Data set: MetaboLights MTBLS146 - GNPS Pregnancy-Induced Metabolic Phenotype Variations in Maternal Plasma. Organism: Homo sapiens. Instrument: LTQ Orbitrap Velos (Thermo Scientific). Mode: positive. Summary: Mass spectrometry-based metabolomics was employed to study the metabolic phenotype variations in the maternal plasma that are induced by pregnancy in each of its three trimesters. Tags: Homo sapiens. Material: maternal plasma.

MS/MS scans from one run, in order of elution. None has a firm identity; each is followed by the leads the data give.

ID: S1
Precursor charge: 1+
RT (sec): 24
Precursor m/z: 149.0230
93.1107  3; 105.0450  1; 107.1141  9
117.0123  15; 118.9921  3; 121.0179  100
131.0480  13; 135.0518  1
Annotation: Ion formula probably C8H5O3+. A better scan would help confirm this. Some main peaks are unassigned, so the spectrum may be mixed.

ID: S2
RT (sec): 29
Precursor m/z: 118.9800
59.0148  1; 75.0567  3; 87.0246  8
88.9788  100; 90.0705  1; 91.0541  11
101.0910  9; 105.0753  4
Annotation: Likely inorganic or metal-containing ion. A better scan would help confirm this. (p = 0.78)

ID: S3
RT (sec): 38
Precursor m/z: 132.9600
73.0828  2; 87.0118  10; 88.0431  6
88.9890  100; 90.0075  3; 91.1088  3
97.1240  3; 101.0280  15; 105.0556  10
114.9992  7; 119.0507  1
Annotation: Likely inorganic or metal-containing ion. A better scan would help confirm this. (p = 0.78)

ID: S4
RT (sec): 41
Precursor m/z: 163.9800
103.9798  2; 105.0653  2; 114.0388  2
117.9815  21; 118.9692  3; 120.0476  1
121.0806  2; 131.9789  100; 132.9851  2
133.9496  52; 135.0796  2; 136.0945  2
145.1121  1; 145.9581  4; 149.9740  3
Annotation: Likely inorganic or metal-containing ion. A better scan would help confirm this. (p = 0.78)

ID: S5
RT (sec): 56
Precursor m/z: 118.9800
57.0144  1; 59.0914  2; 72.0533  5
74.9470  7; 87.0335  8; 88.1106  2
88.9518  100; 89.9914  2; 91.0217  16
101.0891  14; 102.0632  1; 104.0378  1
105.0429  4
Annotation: Likely inorganic or metal-containing ion. (p = 0.80)

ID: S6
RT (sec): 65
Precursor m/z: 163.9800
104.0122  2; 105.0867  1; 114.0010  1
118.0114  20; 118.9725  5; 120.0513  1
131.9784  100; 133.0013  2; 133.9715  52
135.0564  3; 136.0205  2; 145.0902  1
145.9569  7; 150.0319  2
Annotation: Likely inorganic or metal-containing ion. A better scan would help confirm this. (p = 0.78)

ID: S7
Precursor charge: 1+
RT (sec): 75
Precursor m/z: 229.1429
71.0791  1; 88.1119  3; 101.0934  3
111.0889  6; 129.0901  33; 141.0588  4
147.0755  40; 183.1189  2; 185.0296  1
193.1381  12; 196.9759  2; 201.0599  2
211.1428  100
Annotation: Ion formula probably C12H21O4+. A better scan would help confirm this. Some main peaks are unassigned, so the spectrum may be mixed.

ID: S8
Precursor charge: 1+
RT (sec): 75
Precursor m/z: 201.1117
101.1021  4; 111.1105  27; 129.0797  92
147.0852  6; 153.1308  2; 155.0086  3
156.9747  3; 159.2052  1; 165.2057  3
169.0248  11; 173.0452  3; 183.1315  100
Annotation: Ion formula probably C10H17O4+. A better scan would help confirm this. Some main peaks are unassigned, so the spectrum may be mixed.

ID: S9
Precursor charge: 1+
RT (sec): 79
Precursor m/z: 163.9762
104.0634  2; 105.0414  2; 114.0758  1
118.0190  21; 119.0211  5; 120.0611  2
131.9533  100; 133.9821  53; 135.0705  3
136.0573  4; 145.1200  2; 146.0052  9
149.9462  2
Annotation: Likely inorganic or metal-containing ion. A better scan would help confirm this. (p = 0.69)

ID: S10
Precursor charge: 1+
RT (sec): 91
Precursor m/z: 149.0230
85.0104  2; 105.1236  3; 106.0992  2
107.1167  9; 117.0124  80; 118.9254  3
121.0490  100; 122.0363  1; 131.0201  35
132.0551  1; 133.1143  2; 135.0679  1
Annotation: Ion formula probably C8H5O3+. A better scan would help confirm this. Some main peaks are unassigned, so the spectrum may be mixed.

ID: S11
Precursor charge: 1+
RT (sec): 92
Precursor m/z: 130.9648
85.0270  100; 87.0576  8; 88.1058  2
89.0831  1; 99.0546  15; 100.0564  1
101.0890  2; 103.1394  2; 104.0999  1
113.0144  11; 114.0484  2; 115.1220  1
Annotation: Likely inorganic or metal-containing ion. A better scan would help confirm this. (p = 0.71)

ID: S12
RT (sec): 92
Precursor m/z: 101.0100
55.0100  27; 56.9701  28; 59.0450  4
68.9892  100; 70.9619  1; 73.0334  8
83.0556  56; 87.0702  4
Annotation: Likely inorganic or metal-containing ion. A better scan would help confirm this. (p = 0.78)

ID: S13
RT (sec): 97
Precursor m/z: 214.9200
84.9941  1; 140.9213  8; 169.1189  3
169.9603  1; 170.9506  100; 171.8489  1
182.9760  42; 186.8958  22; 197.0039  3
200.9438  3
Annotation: Likely inorganic or metal-containing ion. (p = 0.80)

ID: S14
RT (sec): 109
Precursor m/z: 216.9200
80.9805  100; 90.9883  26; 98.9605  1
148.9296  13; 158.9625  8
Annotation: Likely inorganic or metal-containing ion. A better scan would help confirm this. (p = 0.78)

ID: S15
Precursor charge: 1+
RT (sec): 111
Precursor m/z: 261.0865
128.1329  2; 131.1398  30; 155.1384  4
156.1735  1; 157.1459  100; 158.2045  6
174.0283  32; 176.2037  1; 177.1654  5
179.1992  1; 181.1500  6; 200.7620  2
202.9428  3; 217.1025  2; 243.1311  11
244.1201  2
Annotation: Ion formula C8H18N2NaO4S+; adduct and structure open. A better scan would help confirm this. Some main peaks are unassigned, so the spectrum may be mixed.

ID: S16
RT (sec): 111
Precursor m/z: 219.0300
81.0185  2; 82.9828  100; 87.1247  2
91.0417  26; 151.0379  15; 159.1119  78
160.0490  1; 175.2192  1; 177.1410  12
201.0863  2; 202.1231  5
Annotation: Likely inorganic or metal-containing ion. A better scan would help confirm this. (p = 0.78)

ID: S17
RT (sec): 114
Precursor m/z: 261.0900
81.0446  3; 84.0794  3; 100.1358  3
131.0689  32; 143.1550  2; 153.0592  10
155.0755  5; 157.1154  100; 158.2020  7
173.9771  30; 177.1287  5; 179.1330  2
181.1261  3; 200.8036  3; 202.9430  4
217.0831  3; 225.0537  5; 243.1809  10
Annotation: Ion formula probably C8H18N2NaO4S+. A better scan would help confirm this.

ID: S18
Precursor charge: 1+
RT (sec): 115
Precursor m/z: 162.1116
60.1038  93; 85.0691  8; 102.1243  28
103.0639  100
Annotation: Ion formula probably C7H16NO3+. A better scan would help confirm this. Some main peaks are unassigned, so the spectrum may be mixed.

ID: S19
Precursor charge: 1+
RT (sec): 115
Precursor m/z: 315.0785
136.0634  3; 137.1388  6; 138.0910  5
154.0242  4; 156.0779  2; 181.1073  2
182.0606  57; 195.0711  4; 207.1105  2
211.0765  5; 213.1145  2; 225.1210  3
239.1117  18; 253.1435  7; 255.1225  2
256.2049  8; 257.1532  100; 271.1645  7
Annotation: Ion formula probably C10H16N2NaO8+. A better scan would help confirm this. Some main peaks are unassigned, so the spectrum may be mixed.

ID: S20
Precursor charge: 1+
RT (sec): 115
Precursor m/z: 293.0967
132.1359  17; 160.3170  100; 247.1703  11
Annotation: Ion formula C10H17N2O8+; adduct and structure open. A better scan would help confirm this. Some main peaks are unassigned, so the spectrum may be mixed.

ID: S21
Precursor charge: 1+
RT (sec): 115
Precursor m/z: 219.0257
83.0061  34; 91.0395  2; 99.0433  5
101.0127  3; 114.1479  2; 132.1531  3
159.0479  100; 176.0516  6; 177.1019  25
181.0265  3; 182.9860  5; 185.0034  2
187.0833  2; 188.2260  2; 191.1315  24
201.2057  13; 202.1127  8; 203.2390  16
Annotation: Likely inorganic or metal-containing ion. A better scan would help confirm this. (p = 0.78)

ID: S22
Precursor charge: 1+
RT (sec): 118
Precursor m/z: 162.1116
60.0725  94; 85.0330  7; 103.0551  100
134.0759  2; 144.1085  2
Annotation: Ion formula probably C7H16NO3+. A better scan would help confirm this. Some main peaks are unassigned, so the spectrum may be mixed.

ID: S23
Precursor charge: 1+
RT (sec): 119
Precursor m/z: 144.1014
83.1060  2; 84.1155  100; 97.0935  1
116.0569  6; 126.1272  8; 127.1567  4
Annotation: Ion formula probably C7H14NO2+. Some main peaks are unassigned, so the spectrum may be mixed.

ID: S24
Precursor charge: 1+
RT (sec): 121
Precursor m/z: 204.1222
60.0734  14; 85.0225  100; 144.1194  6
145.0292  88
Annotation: Ion formula C9H18NO4+; adduct and structure open. A better scan would help confirm this. Some main peaks are unassigned, so the spectrum may be mixed.

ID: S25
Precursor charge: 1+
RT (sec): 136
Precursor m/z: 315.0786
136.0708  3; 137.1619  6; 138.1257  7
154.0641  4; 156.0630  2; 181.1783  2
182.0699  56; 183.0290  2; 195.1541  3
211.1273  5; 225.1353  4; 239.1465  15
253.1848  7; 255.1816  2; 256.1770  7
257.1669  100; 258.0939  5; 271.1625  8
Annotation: Ion formula probably C10H16N2NaO8+. A better scan would help confirm this. Some main peaks are unassigned, so the spectrum may be mixed.
